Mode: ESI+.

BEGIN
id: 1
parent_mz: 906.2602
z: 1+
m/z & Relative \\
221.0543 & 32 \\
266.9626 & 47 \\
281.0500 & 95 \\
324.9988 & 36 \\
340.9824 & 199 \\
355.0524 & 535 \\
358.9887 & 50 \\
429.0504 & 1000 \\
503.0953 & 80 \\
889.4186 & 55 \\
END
Likely siloxane background ion. A better scan would help confirm this. (p = 0.93). Retention time: 1458 s.

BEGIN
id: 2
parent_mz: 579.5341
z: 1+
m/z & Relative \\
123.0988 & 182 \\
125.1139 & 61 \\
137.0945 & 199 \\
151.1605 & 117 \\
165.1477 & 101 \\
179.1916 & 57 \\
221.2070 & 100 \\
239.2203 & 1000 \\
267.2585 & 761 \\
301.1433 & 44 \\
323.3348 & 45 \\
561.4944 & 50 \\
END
The ion is C37H71O4+. A better scan would help confirm this. Retention time: 1460 s.

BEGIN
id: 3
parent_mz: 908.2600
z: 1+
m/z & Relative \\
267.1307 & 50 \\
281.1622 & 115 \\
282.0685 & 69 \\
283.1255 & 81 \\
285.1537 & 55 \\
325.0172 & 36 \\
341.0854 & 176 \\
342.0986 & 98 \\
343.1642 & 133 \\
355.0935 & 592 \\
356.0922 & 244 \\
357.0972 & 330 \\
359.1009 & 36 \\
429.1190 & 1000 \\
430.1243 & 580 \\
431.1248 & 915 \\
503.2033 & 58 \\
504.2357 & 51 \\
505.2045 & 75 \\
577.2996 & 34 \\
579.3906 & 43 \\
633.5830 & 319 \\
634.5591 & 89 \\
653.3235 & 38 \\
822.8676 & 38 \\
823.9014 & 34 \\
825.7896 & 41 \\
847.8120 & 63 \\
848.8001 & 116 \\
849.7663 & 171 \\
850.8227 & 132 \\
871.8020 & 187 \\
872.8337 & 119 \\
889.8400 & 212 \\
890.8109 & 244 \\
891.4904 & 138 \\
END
Likely siloxane background ion. A better scan would help confirm this. (p = 0.93). Retention time: 1461 s.

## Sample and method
Source: Homo sapiens
Instrument: LTQ Orbitrap Velos
Run details: material: hepatocarcinoma cell line cells; time: 8 h; treatment: mock infection (no virus); extract: chloroform/methanol lipid phase (MPLEx); method: lipidomics LC-MS/MS positive mode, LTQ Orbitrap Velos
Data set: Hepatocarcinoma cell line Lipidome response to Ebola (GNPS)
Tags: omics, lipidomics, Ebola
Accession: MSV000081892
